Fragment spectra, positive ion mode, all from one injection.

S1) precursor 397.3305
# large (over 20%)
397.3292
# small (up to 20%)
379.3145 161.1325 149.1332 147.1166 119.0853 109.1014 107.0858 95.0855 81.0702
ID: Tentative composition C24H45O4+. Confidence 0.88. Retention 479 s.
Chance of each structure for C24H44O4 [M+H]+: 2,2-bis(hydroxymethyl)butyl (9E,12E)-octadeca-9,12-dienoate, CCCCCC=CCC=CCCCCCCCC(=O)OCC(CC)(CO)CO (0.16) | 2,6-dihydroxyhexyl (9Z,12Z)-octadeca-9,12-dienoate, CCCCCC=CCC=CCCCCCCCC(=O)OCC(O)CCCCO (0.11) | 12-hexanoyloxyoctadec-9-enoic acid, CCCCCCC(CC=CCCCCCCCC(=O)O)OC(=O)CCCCC (0.09) | butyl (Z,12R)-12-acetyloxyoctadec-9-enoate, CCCCCCC(CC=CCCCCCCCC(=O)OCCCC)OC(C)=O (0.06) | other (0.58)
Peak assignments: 81.0702 C6H9+ | 95.0855 C7H11+ | 107.0858 C8H11+ | 109.1014 C8H13+ | 119.0853 C9H11+ | 147.1166 C11H15+ | 149.1332 C11H17+ | 161.1325 C12H17+ | 397.3292 precursor

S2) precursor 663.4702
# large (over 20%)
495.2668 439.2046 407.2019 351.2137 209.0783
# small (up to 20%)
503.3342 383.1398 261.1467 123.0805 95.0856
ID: By mass alone: 95.0856 C7H11+. No confident formula. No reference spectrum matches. Retention 488 s.

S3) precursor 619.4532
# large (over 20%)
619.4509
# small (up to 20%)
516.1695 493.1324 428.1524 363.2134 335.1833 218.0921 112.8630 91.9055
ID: [M+H]+ of C33H58N6O5; a weak lead is Valomaciclovir stearate, CCCCCCCCCCCCCCCCCC(=O)OCC(CCOC(=O)C(N)C(C)C)Cn1cnc2c(=O)[nH]c(N)nc21 or something close to it. Confidence 0.65. Retention 501 s.
Chance of each structure for C33H58N6O5 [M+H]+: Valomaciclovir stearate, CCCCCCCCCCCCCCCCCC(=O)OCC(CCOC(=O)C(N)C(C)C)Cn1cnc2c(=O)[nH]c(N)nc21 (0.65) | other (0.35)
Peak assignments: 218.0921 C11H12N3O2+ | 335.1833 C15H23N6O3+ | 363.2134 C17H27N6O3+ | 619.4509 precursor

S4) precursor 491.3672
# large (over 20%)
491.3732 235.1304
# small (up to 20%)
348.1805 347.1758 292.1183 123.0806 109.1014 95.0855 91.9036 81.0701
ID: By mass alone: 109.1014 C8H13+, 95.0855 C7H11+, 81.0701 C6H9+. No confident formula. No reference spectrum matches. Retention 502 s.

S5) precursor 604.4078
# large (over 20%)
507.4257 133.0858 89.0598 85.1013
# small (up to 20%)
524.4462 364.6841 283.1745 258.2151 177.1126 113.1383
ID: [M+NH4]+ of C28H58O10S; a weak lead is CCCCCCCCCCCCCCCCOCCOCCOCCOCCOCCOCCOS(=O)(=O)O or something close to it. Class: Organic sulfuric acids and derivatives. Confidence 0.69. Retention 505 s.
Chance of each structure for C28H58O10S [M+NH4]+: CCCCCCCCCCCCCCCCOCCOCCOCCOCCOCCOCCOS(=O)(=O)O (0.69) | other (0.31)
Peak assignments: 85.1013 C6H13+ | 89.0598 C4H9O2+ | 133.0858 C6H13O3+ | 177.1126 C8H17O4+ | 283.1745 C12H27O7+ | 507.4257 C28H59O7+ (loss of H3NO3S)

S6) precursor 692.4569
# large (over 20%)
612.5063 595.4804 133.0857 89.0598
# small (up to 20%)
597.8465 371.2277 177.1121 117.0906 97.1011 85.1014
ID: By mass alone: 133.0857 C6H13O3+, 97.1011 C7H13+, 89.0598 C4H9O2+, 85.1014 C6H13+. Possible markers: 133.0857 (polyethylene glycol unit), 89.0598 (polyethylene glycol unit). No confident formula. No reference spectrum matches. Retention 510 s.

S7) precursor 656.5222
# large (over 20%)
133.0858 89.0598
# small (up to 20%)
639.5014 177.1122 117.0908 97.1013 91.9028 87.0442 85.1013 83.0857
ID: By mass alone: 133.0858 C6H13O3+, 117.0908 C6H13O2+, 97.1013 C7H13+, 89.0598 C4H9O2+, 87.0442 C4H7O2+, 85.1013 C6H13+, 83.0857 C6H11+. Possible markers: 133.0858 (polyethylene glycol unit), 89.0598 (polyethylene glycol unit). No confident formula. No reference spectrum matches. Retention 513 s.

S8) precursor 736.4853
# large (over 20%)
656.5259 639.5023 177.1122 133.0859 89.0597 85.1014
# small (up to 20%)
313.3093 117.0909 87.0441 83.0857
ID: [M+NH4]+ of C34H70O13S; a weak lead is CCCCCCCCCCCCCCCCOCCOCCOCCOCCOCCOCCOCCOCCOCCOS(=O)(=O)O or something close to it. Confidence 0.53. Retention 513 s.
Chance of each structure for C34H70O13S [M+NH4]+: CCCCCCCCCCCCCCCCOCCOCCOCCOCCOCCOCCOCCOCCOCCOS(=O)(=O)O (0.53) | other (0.47)
Peak assignments: 83.0857 C6H11+ | 85.1014 C6H13+ | 87.0441 C4H7O2+ | 89.0597 C4H9O2+ | 117.0909 C6H13O2+ | 133.0859 C6H13O3+ | 177.1122 C8H17O4+ | 313.3093 C20H41O2+ | 639.5023 C34H71O10+ (loss of H3NO3S)

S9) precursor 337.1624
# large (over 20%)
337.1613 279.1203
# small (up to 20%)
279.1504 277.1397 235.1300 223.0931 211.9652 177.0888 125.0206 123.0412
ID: Tentative composition C16H26NaO6+. Confidence 0.51. Retention 576 s.
Peak assignments: 123.0412 C5H8NaO2+ | 125.0206 C4H6NaO3+ | 177.0888 C9H14NaO2+ | 223.0931 C10H16NaO4+ | 235.1300 C12H20NaO3+ | 279.1203 C13H20NaO5+ (loss of C3H6O) | 337.1613 precursor

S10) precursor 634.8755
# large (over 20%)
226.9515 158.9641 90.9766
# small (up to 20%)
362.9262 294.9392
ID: Likely inorganic or metal-containing ion. Confidence 0.80. Retention 582 s.

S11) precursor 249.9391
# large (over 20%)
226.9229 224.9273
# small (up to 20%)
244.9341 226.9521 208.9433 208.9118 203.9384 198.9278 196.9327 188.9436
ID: Likely inorganic or metal-containing ion. Confidence 0.80. Retention 590 s.

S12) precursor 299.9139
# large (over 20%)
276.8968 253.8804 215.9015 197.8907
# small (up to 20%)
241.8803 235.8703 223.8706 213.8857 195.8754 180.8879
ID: Likely inorganic or metal-containing ion. Confidence 0.80. Retention 591 s.

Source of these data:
Species named by the depositors: Homo sapiens
Instrument: Q Exactive
Study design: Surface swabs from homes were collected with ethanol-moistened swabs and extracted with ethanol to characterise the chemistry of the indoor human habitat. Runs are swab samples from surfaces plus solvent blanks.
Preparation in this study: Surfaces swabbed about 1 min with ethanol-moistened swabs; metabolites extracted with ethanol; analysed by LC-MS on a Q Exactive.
This injection: extract: ethanol; setting: house; material: surface swab
Study: Homechem LCMS data
Tags: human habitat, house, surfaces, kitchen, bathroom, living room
